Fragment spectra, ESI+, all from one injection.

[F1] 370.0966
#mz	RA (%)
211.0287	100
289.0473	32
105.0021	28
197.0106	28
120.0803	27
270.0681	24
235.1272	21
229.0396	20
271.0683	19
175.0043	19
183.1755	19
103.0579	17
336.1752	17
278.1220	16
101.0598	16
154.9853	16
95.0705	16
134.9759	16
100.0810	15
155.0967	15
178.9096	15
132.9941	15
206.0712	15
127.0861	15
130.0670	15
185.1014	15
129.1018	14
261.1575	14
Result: Low-mass fragments fit 120.0803 C8H10N+. Retention 194 s.

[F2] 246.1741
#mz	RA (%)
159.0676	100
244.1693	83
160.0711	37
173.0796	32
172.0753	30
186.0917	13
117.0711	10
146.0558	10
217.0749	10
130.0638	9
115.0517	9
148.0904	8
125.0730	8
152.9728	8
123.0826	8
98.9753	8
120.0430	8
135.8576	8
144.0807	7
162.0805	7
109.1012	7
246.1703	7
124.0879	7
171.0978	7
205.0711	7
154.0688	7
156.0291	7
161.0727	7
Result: Low-mass fragments fit 109.1012 C8H13+. Retention 309 s.

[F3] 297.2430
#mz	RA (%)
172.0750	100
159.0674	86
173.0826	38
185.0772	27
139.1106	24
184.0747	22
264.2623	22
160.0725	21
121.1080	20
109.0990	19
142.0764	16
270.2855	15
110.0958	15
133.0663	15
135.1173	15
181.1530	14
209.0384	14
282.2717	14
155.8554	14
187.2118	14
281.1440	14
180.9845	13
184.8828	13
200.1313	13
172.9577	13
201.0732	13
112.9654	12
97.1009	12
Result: Ion formula probably C18H33O3+. Some main peaks are unassigned, so the spectrum may be mixed. Retention 357 s.

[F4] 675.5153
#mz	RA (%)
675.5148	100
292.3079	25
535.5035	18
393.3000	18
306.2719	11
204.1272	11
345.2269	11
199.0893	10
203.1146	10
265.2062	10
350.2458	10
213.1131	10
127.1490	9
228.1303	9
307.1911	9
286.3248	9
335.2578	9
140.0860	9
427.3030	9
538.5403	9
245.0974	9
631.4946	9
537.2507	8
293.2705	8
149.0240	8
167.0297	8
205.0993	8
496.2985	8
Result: Ion formula probably C39H72NaO7+. Another ion of the same compound would help confirm this. Retention 539 s.

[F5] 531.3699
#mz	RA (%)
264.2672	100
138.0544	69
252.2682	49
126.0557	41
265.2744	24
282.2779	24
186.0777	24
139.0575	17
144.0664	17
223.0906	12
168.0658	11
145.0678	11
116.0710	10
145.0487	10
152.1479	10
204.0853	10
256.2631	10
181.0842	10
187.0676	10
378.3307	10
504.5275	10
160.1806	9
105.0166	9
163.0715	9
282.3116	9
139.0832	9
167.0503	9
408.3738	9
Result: Low-mass fragments fit 168.0658 C8H10NO3+, 160.1806 C8H22N3+, 144.0664 C6H10NO3+, 126.0557 C6H8NO2+, 116.0710 C5H10NO2+. Retention 542 s.

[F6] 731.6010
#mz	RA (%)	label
184.0731	100	C5H15NO4P+
339.2882	21	C21H39O3+
591.5494	17
438.5135	14
522.5895	14
392.2947	13	C27H38NO+
208.0601	12
589.5389	12
458.3197	11
340.2998	11	C24H38N+
269.2055	11
202.2040	10
210.1037	10
273.8008	10
466.3248	10
253.2497	9
462.3860	9
212.1398	9	C8H23NO3P+
291.1917	9
185.0739	9
335.1969	9
455.5450	9
507.4351	9
454.4850	9
492.3868	9
517.3339	9
375.3259	8	C25H43O2+
591.5988	8
Result: Ion formula probably C41H84N2O6P+. A better scan would help confirm this. Retention 579 s.

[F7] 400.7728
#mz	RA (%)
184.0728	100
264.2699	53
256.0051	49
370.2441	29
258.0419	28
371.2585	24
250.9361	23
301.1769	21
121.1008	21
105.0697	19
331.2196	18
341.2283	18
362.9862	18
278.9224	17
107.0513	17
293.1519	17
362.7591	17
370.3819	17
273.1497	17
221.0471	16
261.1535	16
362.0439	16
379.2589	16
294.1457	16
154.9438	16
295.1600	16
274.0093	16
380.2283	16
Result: Low-mass fragments fit 121.1008 C9H13+, 105.0697 C8H9+. Retention 798 s.

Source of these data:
Organism listed for the study: Pseudomonas aeruginosa group
Mass spectrometer: maXis
Sample: health: cystic fibrosis; setting: pH 7; material: sputum culture in artificial CF medium
Dataset: WinCF pH Experiments
Tags: cystic fibrosis
MassIVE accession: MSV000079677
